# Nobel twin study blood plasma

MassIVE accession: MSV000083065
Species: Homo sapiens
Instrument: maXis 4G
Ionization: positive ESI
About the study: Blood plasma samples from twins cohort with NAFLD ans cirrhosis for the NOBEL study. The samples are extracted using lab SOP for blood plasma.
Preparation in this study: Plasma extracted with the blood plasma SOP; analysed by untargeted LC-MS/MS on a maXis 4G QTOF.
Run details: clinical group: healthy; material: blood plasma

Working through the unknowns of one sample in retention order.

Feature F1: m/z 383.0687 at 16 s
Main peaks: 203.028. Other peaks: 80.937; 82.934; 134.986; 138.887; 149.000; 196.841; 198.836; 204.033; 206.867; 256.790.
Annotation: Reads as inorganic or metal-containing ion.

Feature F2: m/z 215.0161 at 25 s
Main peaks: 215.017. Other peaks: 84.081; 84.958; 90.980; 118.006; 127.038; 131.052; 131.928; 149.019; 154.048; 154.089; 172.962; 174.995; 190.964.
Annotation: Formula: undetermined. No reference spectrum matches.

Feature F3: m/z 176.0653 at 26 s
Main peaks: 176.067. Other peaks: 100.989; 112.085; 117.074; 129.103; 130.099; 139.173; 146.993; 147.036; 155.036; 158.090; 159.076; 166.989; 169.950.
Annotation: Formula: undetermined. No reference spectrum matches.

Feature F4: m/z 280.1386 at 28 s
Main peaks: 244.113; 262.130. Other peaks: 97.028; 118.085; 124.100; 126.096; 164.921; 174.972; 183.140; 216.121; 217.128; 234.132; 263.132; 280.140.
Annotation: Tentative composition C11H22NO7+.

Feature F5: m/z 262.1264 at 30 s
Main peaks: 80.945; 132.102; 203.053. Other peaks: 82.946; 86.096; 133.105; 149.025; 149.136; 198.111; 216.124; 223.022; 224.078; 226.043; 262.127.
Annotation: Neutral losses: C3H9N to 203.053. Low-mass fragments fit 86.096 C5H12N+. Possible markers: 86.096 (leucine or isoleucine immonium). Formula: undetermined. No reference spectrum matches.

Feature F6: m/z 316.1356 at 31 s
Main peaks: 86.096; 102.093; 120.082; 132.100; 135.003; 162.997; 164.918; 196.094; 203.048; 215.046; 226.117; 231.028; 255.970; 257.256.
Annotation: Low-mass fragments fit 86.096 C5H12N+. Possible markers: 86.096 (leucine or isoleucine immonium). Formula: undetermined. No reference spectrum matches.

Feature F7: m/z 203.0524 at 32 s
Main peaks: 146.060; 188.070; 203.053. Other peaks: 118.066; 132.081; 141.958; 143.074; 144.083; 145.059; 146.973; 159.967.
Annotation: Likely calcium adduct ion: CaC6H15N2OS+.

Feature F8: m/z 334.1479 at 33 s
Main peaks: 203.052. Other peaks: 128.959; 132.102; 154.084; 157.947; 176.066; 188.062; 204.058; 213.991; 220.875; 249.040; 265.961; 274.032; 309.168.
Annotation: C18H24NO3S+; most likely C18H23NO3S as [M+H]+. No structure assigned. This scan alone may not settle the call.
Peaks:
  203.052: C12H11OS+
  188.062: C15H8+•
  132.102: C6H14NO2+

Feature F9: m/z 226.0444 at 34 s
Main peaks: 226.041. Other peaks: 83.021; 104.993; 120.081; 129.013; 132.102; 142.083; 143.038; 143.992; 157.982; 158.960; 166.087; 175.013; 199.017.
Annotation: Neutral losses: C5H8 to 157.982. Formula: undetermined. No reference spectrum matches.

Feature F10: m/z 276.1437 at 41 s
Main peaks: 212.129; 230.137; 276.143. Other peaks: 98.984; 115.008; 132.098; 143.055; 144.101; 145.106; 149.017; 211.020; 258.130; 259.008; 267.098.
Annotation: Tentative composition C12H22NO6+.

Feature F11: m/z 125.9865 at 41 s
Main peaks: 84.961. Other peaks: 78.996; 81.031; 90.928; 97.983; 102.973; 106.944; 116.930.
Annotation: Reads as inorganic or metal-containing ion.

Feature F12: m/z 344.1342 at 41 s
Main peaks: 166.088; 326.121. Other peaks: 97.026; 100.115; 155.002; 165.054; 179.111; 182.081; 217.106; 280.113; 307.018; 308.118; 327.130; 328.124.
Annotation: Tentative composition C15H22NO8+.
Peaks:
  327.130: C15H21NO7+•
  326.121: C15H20NO7+ (H2O lost)
  217.106: C10H17O5+
  182.081: C9H12NO3+
  165.054: C9H9O3+

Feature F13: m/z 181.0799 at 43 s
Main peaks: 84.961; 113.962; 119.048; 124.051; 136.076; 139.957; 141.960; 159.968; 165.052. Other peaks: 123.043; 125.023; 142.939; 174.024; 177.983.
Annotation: Formula: undetermined. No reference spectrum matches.

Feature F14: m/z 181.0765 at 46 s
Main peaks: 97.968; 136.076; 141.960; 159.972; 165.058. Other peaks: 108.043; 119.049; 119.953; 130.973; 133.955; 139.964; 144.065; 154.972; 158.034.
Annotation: Formula: undetermined. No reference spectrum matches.

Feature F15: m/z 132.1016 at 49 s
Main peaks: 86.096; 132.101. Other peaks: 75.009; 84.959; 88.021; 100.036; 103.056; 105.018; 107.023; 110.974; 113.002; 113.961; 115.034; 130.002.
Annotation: C6H14NO2+; most likely C6H13NO2 as [M+H]+. No structure assigned. Class: Carboxylic acids and derivatives. This scan alone may not settle the call.
Possible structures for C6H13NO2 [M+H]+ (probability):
  Isoleucine, CCC(C)C(N)C(=O)O 0.21
  Leucine, CC(C)CC(N)C(=O)O 0.04
  not listed 0.75
Peaks:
  132.101: precursor
  86.096: C5H12N+ (CH2O2 lost)

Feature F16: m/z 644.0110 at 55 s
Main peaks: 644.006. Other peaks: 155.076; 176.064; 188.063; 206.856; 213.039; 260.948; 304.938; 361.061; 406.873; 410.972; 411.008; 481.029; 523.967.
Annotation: Tentative composition C21H20BrN9NaO5S2+.
Peaks:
  644.006: precursor
  206.856: C4BrOS2+

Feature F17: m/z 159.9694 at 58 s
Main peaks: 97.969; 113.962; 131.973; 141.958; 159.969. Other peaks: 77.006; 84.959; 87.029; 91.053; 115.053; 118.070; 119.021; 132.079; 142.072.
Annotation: Tentative composition C4H2NO4S+. This scan alone may not settle the call.

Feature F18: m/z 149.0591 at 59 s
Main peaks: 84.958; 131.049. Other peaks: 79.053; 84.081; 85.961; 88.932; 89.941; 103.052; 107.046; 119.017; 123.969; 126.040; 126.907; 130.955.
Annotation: C9H9O2+; most likely C9H8O2 as [M+H]+. No structure assigned. Much of the strong signal is not assigned to this ion.

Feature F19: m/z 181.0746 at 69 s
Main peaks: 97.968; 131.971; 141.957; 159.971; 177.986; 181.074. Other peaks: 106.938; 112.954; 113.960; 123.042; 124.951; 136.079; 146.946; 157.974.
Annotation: Reads as inorganic or metal-containing ion. This scan alone may not settle the call.

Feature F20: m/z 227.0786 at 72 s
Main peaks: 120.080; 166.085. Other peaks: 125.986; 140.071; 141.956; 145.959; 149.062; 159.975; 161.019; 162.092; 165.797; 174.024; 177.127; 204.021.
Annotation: C11H12N2NaO2+; most likely C11H12N2O2 as [M+Na]+. No structure assigned. This ion alone may not settle the call.
Peaks:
  140.071: C7H10NO2+ (C4H2NNa lost)
  120.080: C8H10N+

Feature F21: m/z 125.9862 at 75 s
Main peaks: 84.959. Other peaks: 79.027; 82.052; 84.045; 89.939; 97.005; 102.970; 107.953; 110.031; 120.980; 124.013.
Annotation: Likely calcium adduct ion: CaC3H4NO2+.

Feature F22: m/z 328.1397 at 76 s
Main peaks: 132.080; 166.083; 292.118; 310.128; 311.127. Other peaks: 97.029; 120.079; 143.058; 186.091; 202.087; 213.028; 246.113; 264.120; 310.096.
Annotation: C15H22NO7+; most likely C15H21NO7 as [M+H]+. No structure assigned. This scan alone may not settle the call.
Peaks:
  310.128: C15H20NO6+ (H2O lost)
  292.118: C15H18NO5+ (2 H2O lost)
  246.113: C14H16NO3+ (CH6O4 lost)
  186.091: C12H12NO+
  132.080: C9H10N+

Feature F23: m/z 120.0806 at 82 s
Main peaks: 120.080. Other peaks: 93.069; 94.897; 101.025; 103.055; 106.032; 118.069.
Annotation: Ion formula C8H10N+; adduct and structure open.

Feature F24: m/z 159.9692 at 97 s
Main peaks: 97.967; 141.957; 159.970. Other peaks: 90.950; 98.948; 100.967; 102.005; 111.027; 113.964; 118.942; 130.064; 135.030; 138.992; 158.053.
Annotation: Reads as inorganic or metal-containing ion.

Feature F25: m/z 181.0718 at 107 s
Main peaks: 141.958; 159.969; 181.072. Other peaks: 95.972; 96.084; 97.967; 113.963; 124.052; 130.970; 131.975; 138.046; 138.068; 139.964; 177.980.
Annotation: Reads as inorganic or metal-containing ion.

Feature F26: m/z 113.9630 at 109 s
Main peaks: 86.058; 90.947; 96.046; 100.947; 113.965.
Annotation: Reads as inorganic or metal-containing ion. This scan alone may not settle the call.

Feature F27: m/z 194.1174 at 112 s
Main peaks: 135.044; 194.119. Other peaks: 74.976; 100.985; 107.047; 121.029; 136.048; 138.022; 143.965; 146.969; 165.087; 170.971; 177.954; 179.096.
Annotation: Neutral losses: C3H9N to 135.044. Formula: undetermined. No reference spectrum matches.

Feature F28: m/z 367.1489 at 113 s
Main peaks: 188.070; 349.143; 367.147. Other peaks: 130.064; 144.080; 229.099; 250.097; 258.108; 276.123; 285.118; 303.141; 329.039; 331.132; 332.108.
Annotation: Ion formula C17H23N2O7+; adduct and structure open. This scan alone may not settle the call.

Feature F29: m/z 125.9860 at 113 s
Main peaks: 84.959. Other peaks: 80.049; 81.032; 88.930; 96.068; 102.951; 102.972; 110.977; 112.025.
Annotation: Likely calcium adduct ion: CaC3H4NO2+.
